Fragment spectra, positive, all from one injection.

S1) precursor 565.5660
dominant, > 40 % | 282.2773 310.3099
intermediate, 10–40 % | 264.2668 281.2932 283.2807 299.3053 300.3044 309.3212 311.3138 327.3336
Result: Best ion formula, uncertain: C36H73N2O2+. A better scan would help confirm this. (p = 0.81). Eluted at 10.8 min.
Chance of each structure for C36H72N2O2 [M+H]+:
  N-[2-(hexadecanoylamino)ethyl]octadecanamide, CCCCCCCCCCCCCCCCCC(=O)NCCNC(=O)CCCCCCCCCCCCCCC, p=0.21
  N-[4-(hexadecanoylamino)butyl]hexadecanamide, CCCCCCCCCCCCCCCC(=O)NCCCCNC(=O)CCCCCCCCCCCCCCC, p=0.11
  something else, p=0.68
Peak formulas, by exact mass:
  310.3099 = C20H40NO+
  299.3053 = C18H39N2O+
  282.2773 = C18H36NO+
  281.2932 = C18H37N2+
  264.2668 = C18H34N+

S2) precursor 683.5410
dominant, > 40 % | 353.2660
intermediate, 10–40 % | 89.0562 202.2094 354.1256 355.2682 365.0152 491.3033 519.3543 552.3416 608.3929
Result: Best ion formula, uncertain: C38H76NaO8+. A better scan would help confirm this. Some main peaks are unassigned, so the spectrum may be mixed. Eluted at 8.4 min.

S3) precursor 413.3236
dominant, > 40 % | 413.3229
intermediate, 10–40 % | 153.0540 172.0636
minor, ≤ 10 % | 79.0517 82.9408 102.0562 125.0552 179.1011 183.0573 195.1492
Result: Fragments with one fitting formula: 102.0562 C4H8NO2+. No confident formula. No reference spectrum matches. Eluted at 8.6 min.

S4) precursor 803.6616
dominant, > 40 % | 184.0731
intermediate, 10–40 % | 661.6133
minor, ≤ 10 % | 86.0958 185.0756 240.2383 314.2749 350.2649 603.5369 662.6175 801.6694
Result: Best ion formula, uncertain: C45H92N2O7P+. (p = 0.75). Eluted at 9.2 min.
Peak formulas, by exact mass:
  662.6175 = C39H85NO4P+
  184.0731 = C5H15NO4P+
  86.0958 = C5H12N+

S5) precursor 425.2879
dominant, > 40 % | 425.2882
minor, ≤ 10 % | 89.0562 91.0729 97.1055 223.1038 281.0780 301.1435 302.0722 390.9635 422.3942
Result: Best ion formula, uncertain: C22H42NaO6+. Another ion of the same compound would help confirm this. Eluted at 8.6 min.

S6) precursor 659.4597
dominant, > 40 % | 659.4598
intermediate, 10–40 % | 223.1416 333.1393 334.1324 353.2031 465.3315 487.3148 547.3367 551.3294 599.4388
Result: Likely formula C36H64N2O7 ([M+Na]+, ion C36H64N2NaO7+). Class: Carboxylic acids and derivatives. A better scan would help confirm this. (p = 0.83). Eluted at 9.8 min.
Peak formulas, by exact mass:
  659.4598 = C36H64N2NaO7+ precursor
  599.4388 = C34H60N2NaO5+ loss of C2H4O2
  547.3367 = C28H48N2NaO7+
  487.3148 = C26H44N2NaO5+
  223.1416 = C10H20N2NaO2+

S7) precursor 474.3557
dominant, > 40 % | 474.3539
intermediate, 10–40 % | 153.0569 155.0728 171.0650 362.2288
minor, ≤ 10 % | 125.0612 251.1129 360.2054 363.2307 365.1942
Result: Best ion formula, uncertain: C29H48NO4+. A better scan would help confirm this. Eluted at 9.7 min.

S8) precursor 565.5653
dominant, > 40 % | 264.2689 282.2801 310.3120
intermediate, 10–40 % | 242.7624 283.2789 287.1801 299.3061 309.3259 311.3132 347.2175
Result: Ion formula C36H73N2O2+; adduct and structure open. A better scan would help confirm this. Eluted at 10.1 min.

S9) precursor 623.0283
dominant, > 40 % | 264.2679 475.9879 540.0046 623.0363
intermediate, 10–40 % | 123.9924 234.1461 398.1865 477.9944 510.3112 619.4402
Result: No confident formula. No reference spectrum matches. Eluted at 9.9 min.

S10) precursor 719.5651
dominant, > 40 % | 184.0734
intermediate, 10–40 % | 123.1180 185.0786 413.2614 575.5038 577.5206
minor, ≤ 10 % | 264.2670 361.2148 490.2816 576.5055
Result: Tentatively the lipid SM 34:1;O3 (C39H79N2O7P, [M+H]+). A better scan would help confirm this. (p = 0.69). Eluted at 9.9 min.
Peak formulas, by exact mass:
  264.2670 = C18H34N+
  184.0734 = C5H15NO4P+
  123.1180 = C9H15+

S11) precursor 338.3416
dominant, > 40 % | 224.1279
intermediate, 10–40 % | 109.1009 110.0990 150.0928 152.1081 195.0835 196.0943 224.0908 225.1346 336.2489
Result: Fragments with one fitting formula: 109.1009 C8H13+. No confident formula. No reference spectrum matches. Eluted at 8.3 min.

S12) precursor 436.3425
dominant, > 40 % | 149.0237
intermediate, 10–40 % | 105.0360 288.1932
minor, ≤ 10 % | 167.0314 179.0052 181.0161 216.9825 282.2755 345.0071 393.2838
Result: Best ion formula, uncertain: C26H46NO4+. Class: Benzene and substituted derivatives. (p = 0.84). Eluted at 9.8 min.
Chance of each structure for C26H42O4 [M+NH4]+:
  Dinonyl phthalate, CCCCCCCCCOC(=O)c1ccccc1C(=O)OCCCCCCCCC, p=0.10
  Octyl decyl phthalate, CCCCCCCCCCOC(=O)c1ccccc1C(=O)OCCCCCCCC, p=0.05
  bis(2-ethylheptyl) benzene-1,2-dicarboxylate, CCCCCC(CC)COC(=O)c1ccccc1C(=O)OCC(CC)CCCCC, p=0.05
  2-octadecoxycarbonylbenzoic acid, CCCCCCCCCCCCCCCCCCOC(=O)c1ccccc1C(=O)O, p=0.03
  something else, p=0.77
Peak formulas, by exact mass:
  149.0237 = C8H5O3+

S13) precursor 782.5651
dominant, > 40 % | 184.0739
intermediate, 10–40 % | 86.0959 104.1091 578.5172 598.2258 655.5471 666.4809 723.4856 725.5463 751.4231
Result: Tentatively the lipid PC 36:4 (C44H80NO8P, [M+H]+). (p = 0.55). Eluted at 8.3 min.
Peak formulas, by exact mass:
  725.5463 = C42H78O7P+ loss of C2H3NO
  666.4809 = C38H69NO6P+
  578.5172 = C36H68NO4+
  184.0739 = C5H15NO4P+
  86.0959 = C5H12N+

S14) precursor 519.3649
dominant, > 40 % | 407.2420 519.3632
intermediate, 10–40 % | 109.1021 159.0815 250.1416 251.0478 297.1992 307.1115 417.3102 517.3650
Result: Fragments with one fitting formula: 109.1021 C8H13+. No confident formula. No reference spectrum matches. Eluted at 10.4 min.

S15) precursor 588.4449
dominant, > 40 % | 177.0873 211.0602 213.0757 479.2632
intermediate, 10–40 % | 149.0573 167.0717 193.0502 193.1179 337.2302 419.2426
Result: Best ion formula, uncertain: C32H62NO8+. Another ion of the same compound would help confirm this. Eluted at 10.2 min.

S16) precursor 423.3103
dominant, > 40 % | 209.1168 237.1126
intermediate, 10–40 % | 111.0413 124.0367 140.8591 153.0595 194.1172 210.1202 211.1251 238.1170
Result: Best ion formula, uncertain: C25H43O5+. (p = 0.71). Eluted at 9.0 min.
Peak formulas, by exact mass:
  237.1126 = C13H17O4+
  209.1168 = C12H17O3+

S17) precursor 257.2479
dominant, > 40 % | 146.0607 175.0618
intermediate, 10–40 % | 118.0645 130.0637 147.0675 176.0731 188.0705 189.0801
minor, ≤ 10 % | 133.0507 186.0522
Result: Best ion formula, uncertain: C16H33O2+. A better scan would help confirm this. Some main peaks are unassigned, so the spectrum may be mixed. Eluted at 8.9 min.

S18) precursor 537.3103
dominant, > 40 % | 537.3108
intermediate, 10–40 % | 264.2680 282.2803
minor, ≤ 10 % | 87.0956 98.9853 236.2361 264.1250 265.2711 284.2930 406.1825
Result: Best ion formula, uncertain: C33H42N2NaO3+. Another ion of the same compound would help confirm this. Eluted at 9.5 min.

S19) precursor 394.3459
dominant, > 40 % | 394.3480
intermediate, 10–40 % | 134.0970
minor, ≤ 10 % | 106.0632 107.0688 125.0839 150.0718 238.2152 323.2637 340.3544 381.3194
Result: Ion formula C28H44N+; adduct and structure open. A better scan would help confirm this. Eluted at 10.5 min.

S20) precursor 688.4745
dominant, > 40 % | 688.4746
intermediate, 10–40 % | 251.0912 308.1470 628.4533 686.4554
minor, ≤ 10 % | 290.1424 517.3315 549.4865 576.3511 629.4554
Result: Mass differences fit C2H4O2 to 628.4533. No confident formula. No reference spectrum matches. Eluted at 10.3 min.

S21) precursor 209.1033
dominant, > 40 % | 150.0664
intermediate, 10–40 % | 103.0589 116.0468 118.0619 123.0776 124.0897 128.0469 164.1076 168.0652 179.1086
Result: Candidate ion formulas, none certain: C9H13N4O2+ (53% of fragment height). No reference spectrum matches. Eluted at 10.7 min.

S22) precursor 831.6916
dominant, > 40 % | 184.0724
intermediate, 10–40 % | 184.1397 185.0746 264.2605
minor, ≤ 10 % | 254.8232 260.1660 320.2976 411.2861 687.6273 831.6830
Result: Best ion formula, uncertain: C47H96N2O7P+. Eluted at 8.4 min.
Peak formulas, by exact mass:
  320.2976 = C21H38NO+
  260.1660 = C16H22NO2+
  184.0724 = C5H15NO4P+

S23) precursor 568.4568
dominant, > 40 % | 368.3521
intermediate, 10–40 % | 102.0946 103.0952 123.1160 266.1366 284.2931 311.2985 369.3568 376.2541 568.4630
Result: Likely formula C33H61NO6 ([M+H]+, ion C33H62NO6+). A better scan would help confirm this. (p = 0.82). Eluted at 8.6 min.
Chance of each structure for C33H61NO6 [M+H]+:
  CCCCCCCCCCCCCCCCCC(=O)OCCN1C(C)(C)CC(OC(=O)CCC(=O)O)CC1(C)C (in silico), p=0.18
  something else, p=0.82
Peak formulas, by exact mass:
  568.4630 = C33H62NO6+ precursor
  368.3521 = C23H46NO2+
  284.2931 = C18H38NO+
  266.1366 = C14H20NO4+
  123.1160 = C9H15+

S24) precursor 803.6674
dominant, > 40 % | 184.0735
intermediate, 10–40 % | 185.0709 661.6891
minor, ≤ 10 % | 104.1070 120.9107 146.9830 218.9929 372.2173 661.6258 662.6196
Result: Best ion formula, uncertain: C45H92N2O7P+. Eluted at 8.2 min.
Peak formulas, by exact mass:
  662.6196 = C39H85NO4P+
  185.0709 = C11H9N2O+
  184.0735 = C5H15NO4P+
  146.9830 = C4H4O4P+
  104.1070 = C5H14NO+

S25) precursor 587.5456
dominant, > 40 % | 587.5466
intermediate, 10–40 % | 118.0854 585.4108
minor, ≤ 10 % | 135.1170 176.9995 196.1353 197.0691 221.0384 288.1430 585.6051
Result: Ion formula C36H72N2NaO2+; adduct and structure open. Another ion of the same compound would help confirm this. Eluted at 10.4 min.

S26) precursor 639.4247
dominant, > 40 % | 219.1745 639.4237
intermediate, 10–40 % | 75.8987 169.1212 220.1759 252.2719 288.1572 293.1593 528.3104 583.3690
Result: Best ion formula, uncertain: C39H59O7+. Another ion of the same compound would help confirm this. (p = 0.66). Eluted at 8.5 min.
Peak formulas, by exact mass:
  639.4237 = C39H59O7+ precursor
  293.1593 = C13H25O7+
  219.1745 = C15H23O+
  169.1212 = C10H17O2+

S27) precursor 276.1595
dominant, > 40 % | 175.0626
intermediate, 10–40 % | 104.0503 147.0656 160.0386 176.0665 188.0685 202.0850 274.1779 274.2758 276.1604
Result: Likely formula C16H21NO3 ([M+H]+, ion C16H22NO3+). (p = 0.82). Eluted at 10.5 min.
Peak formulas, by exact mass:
  276.1604 = C16H22NO3+ precursor
  202.0850 = C12H12NO2+ loss of C4H10O
  160.0386 = C9H6NO2+
  104.0503 = C7H6N+

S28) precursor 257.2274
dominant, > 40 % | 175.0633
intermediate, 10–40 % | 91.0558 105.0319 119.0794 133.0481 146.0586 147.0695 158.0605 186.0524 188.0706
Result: No confident formula. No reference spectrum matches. Eluted at 8.2 min.

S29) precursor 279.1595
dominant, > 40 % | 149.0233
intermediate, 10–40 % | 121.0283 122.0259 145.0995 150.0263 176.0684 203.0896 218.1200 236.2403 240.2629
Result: Likely formula C16H22O4 ([M+H]+, ion C16H23O4+). Some main peaks are unassigned, so the spectrum may be mixed. Eluted at 9.8 min.

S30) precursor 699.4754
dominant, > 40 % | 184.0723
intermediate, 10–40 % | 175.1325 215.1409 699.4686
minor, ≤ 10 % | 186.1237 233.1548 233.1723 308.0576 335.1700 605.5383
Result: Best ion formula, uncertain: C37H68N2O8P+. Eluted at 9.1 min.
Peak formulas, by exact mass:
  699.4686 = C37H68N2O8P+ precursor
  233.1548 = C15H21O2+
  215.1409 = C10H19N2O3+
  184.0723 = C5H15NO4P+
  175.1325 = C9H19O3+

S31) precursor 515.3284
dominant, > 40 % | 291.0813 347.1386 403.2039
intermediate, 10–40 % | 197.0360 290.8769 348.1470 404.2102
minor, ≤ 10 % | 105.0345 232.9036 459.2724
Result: Likely formula C31H47O4P ([M+H]+, ion C31H48O4P+). A better scan would help confirm this. (p = 0.83). Eluted at 9.5 min.
Chance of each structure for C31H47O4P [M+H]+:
  CC(=O)CP(=O)(Oc1ccc(C(C)(C)C)cc1C(C)(C)C)Oc1ccc(C(C)(C)C)cc1C(C)(C)C (in silico), p=0.05
  CC(C)(C)c1cc2c(c(C(C)(C)C)c1)OP(=O)(O)Oc1c(cc(C(C)(C)C)cc1C(C)(C)C)CCC2, p=0.05
  something else, p=0.90
Peak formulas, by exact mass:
  403.2039 = C23H32O4P+
  347.1386 = C19H24O4P+
  197.0360 = C9H10O3P+
  105.0345 = C7H5O+

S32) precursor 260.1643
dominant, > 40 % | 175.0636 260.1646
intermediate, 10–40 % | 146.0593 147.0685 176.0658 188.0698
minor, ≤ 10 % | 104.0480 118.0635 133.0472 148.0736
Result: [M+H]+ of C16H21NO2; a weak lead is 2-heptyl-3-hydroxy-4(1H)-Quinolone, CCCCCCCc1nc2ccccc2c(O)c1O or something close to it. Class: Quinolines and derivatives. (p = 0.54). Eluted at 9.2 min.
Chance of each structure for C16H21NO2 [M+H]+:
  2-heptyl-3-hydroxy-4(1H)-Quinolone, CCCCCCCc1nc2ccccc2c(O)c1O, p=0.37
  something else, p=0.63
Peak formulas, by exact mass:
  188.0698 = C11H10NO2+ loss of C5H12
  146.0593 = C9H8NO+

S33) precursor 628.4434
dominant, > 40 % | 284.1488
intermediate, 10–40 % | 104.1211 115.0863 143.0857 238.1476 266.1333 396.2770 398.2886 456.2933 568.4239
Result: Mass differences fit C2H4O2 to 568.4239. Fragments with one fitting formula: 143.0857 C11H11+, 115.0863 C5H11N2O+. No confident formula. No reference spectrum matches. Eluted at 9.7 min.

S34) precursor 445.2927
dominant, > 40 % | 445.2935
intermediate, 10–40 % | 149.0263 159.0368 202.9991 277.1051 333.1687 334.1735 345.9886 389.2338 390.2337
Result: Best ion formula, uncertain: C25H42NaO5+. Another ion of the same compound would help confirm this. Eluted at 9.0 min.

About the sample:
Organism listed for the study: Homo sapiens
Instrument: maXis
Preparation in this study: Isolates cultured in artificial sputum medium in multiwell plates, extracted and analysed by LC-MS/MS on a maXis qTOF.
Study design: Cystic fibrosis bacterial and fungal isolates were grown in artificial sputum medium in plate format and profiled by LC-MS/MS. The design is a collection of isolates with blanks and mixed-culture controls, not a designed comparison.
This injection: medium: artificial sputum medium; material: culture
Project: CF Strains ASM Media
Accession: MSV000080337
